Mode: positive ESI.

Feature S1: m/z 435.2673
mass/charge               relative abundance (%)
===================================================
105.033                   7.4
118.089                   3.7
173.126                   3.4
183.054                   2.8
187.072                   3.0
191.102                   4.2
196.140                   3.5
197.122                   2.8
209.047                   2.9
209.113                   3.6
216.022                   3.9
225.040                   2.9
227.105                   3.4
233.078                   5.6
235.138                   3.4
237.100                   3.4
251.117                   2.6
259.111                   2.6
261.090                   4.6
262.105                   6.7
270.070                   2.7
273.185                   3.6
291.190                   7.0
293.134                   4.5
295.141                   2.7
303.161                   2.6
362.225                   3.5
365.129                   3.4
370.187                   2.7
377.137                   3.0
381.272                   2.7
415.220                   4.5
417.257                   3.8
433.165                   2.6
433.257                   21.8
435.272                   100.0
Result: Neutral losses: H2O to 417.257. Formula: undetermined. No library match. Observed at 4.2 min.

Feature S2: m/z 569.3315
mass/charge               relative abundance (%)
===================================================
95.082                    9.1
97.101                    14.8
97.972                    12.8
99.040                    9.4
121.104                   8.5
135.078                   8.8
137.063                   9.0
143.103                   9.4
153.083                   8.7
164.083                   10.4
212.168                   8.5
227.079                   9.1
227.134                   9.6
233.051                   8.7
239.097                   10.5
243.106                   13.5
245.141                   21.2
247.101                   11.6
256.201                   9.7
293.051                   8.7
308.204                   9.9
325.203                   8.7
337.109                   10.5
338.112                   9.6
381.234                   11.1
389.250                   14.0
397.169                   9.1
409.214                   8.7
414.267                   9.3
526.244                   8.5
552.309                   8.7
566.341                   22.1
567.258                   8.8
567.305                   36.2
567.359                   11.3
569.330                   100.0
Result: Neutral losses: NH3 to 552.309. Low-mass fragments fit 97.101 C7H13+. Formula: undetermined. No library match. Observed at 5.1 min.

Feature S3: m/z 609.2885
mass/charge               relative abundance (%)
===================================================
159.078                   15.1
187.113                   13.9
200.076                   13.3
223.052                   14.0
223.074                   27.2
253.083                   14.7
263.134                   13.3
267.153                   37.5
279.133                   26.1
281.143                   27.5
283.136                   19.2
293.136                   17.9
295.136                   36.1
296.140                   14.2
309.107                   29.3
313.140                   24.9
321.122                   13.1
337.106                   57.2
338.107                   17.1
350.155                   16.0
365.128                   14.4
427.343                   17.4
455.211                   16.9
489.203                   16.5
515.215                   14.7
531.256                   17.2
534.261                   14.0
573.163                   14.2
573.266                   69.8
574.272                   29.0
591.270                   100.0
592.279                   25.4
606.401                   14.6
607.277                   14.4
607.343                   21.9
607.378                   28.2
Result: Neutral losses: 2 H2O to 573.266, C2H5NO2 to 534.261. Formula: undetermined. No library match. Observed at 5.6 min.

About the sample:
Source: Homo sapiens
Instrument: maXis
Study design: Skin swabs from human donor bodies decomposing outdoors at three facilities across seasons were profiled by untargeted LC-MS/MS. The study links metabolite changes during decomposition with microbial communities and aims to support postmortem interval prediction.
Clinical group: deceased
Method: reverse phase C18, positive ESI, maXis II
Extract: 80% methanol
Material: skin swab
Treatment: decomposition of donor body outdoors
Data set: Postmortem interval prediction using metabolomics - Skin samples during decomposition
